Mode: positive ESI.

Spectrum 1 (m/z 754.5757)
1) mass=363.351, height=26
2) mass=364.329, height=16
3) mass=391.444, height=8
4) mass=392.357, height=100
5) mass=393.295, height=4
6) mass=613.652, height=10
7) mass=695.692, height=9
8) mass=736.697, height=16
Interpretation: Ion formula C43H81NO7P+; adduct and structure open. Class: Glycerophospholipids. A better scan would help confirm this. Retention time: 3668 s.

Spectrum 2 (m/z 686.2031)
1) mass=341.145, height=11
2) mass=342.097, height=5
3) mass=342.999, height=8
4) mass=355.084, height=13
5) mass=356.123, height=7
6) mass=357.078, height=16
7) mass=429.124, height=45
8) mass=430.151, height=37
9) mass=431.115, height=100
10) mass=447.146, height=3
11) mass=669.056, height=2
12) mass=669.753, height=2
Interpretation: Reads as siloxane background ion. A better scan would help confirm this. Retention time: 3670 s.

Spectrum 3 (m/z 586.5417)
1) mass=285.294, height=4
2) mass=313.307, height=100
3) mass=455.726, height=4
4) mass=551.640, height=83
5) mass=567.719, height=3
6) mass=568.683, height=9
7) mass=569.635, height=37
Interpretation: Tentative composition C35H72NO5+. A better scan would help confirm this. Much of the strong signal is not assigned to this ion. Retention time: 3659 s.

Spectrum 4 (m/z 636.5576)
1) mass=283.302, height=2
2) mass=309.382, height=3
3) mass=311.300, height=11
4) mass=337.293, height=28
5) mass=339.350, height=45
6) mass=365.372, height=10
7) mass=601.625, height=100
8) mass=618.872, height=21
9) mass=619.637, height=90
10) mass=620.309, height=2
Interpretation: Ion formula C39H74NO5+; adduct and structure open. A better scan would help confirm this. Much of the strong signal is not assigned to this ion. Retention time: 3586 s.

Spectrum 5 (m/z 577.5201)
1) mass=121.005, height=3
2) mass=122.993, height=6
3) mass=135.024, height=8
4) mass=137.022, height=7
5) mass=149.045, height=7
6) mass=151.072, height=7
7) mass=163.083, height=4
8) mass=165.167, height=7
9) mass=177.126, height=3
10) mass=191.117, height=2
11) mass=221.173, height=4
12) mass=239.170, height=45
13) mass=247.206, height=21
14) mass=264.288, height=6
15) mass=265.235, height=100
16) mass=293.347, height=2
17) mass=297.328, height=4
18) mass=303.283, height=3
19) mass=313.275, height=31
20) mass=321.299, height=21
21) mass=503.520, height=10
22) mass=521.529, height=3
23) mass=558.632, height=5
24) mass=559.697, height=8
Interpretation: Tentative composition C37H69O4+. Retention time: 3671 s.

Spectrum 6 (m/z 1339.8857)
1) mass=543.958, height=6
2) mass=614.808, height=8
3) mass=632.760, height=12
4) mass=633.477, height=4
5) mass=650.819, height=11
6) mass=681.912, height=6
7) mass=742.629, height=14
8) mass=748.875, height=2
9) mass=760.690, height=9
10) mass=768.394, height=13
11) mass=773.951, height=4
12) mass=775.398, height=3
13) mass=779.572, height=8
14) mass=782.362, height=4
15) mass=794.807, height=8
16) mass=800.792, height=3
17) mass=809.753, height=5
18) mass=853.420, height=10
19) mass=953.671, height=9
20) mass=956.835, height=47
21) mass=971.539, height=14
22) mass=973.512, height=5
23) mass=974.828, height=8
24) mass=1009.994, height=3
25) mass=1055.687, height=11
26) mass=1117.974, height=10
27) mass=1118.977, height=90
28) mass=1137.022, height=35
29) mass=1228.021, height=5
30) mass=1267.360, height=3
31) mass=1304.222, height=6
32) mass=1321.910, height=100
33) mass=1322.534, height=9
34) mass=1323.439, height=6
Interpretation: Tentative composition C68H127N2O23+. This ion alone may not settle the call. Much of the strong signal is not assigned to this ion. Retention time: 3633 s.

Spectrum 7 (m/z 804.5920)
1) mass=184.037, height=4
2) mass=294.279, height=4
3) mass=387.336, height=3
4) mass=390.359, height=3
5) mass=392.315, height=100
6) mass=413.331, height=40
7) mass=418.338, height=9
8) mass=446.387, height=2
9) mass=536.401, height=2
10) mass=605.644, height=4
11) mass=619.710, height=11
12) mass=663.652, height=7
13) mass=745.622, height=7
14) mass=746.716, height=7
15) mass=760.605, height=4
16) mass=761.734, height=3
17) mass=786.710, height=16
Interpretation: Ion formula C47H83NO7P+; adduct and structure open. Class: Glycerophospholipids. A better scan would help confirm this. Retention time: 3615 s.
Annotated peaks: 760.605: C46H83NO5P+ (loss of CO2); 413.331: C27H43NO2+•; 392.315: C24H42NO3+

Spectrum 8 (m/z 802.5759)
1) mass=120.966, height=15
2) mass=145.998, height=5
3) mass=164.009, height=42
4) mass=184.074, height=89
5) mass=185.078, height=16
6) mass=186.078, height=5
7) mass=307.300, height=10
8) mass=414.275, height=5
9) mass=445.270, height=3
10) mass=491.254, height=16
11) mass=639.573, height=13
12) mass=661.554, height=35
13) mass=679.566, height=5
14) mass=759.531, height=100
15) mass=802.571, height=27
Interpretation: Tentative composition C45H82NNaO7P+. Class: Glycerophospholipids. Retention time: 3662 s.
Annotated peaks: 802.571: C45H82NNaO7P+ (precursor); 759.531: C43H77NaO7P+ (loss of C2H5N); 661.554: C43H74NaO3+ (loss of C2H8NO4P); 491.254: C25H41NaO6P+; 414.275: C20H42NNaO4P+; 307.300: C21H39O+; 164.009: C2H8NNaO4P+; 145.998: C2H6NNaO3P+

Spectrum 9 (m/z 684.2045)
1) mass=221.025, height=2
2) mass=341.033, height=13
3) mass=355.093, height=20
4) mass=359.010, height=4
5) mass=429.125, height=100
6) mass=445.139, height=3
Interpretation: Reads as siloxane background ion. A better scan would help confirm this. Retention time: 3667 s.

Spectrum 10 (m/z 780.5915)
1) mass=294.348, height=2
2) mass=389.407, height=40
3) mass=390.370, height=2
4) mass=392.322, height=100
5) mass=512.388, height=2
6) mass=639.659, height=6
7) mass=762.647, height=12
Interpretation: Ion formula C45H83NO7P+; adduct and structure open. Class: Glycerophospholipids. A better scan would help confirm this. Retention time: 3658 s.

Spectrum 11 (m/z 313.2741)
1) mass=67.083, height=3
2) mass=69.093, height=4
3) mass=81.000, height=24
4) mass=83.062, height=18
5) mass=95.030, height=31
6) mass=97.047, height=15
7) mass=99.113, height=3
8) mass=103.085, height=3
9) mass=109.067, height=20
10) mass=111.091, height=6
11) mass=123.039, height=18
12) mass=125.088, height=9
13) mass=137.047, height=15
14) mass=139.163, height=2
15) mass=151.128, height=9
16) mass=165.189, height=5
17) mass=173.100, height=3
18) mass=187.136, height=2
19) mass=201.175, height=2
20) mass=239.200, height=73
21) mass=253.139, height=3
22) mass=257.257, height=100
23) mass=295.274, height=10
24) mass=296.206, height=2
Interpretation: Tentative composition C19H37O3+. A better scan would help confirm this. Much of the strong signal is not assigned to this ion. Retention time: 3660 s.

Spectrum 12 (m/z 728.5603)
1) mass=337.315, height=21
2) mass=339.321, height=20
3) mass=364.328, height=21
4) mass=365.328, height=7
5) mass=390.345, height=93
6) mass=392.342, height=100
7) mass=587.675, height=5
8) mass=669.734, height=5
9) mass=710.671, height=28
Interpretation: Ion formula C41H79NO7P+; adduct and structure open. A better scan would help confirm this. Retention time: 3589 s.

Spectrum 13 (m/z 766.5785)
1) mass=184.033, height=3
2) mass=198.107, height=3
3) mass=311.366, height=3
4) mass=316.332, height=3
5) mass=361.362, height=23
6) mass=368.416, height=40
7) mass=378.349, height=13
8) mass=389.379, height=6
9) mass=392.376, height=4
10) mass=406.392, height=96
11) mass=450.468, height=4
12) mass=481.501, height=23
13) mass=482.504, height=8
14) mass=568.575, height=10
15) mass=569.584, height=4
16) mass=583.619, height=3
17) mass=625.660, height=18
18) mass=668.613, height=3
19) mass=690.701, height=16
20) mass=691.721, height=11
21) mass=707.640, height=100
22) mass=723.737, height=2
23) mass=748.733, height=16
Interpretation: Ion formula C44H81NO7P+; adduct and structure open. A better scan would help confirm this. Much of the strong signal is not assigned to this ion. Retention time: 3627 s.

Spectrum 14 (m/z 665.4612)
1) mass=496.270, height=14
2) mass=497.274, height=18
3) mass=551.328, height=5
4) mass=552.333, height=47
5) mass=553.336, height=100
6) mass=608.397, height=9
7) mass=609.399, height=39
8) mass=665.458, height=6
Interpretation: Tentative composition C42H64O4P+. What was isolated is the M+2 isotope of that ion. Retention time: 3607 s.

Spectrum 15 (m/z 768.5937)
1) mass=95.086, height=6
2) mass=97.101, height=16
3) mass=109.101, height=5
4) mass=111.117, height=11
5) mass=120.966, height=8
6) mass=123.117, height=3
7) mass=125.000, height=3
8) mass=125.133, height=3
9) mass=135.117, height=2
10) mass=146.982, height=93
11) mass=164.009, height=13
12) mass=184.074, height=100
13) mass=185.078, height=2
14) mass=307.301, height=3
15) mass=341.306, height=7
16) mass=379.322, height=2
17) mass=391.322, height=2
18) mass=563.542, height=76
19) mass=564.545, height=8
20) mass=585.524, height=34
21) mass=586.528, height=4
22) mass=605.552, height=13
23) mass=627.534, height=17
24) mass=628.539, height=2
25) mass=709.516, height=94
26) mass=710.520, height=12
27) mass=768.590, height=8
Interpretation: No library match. No formula scored well. By mass alone: 111.117 C8H15+, 97.101 C7H13+, 95.086 C7H11+. Retention time: 3646 s.

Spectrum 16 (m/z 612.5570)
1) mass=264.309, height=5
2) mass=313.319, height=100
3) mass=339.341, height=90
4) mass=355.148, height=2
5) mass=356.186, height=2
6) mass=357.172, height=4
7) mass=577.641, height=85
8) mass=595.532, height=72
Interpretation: Ion formula C37H74NO5+; adduct and structure open. A better scan would help confirm this. Much of the strong signal is not assigned to this ion. Retention time: 3665 s.

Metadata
Organism: Homo sapiens
Instrument: LTQ Orbitrap Velos
Study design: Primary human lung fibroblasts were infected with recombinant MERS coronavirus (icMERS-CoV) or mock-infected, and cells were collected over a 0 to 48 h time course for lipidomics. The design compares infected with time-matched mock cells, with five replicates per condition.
Sample: time: 48 h; material: primary lung fibroblasts; treatment: mock infection (no virus); method: lipidomics LC-MS/MS, positive mode, HSS T3, LTQ Orbitrap Velos
Data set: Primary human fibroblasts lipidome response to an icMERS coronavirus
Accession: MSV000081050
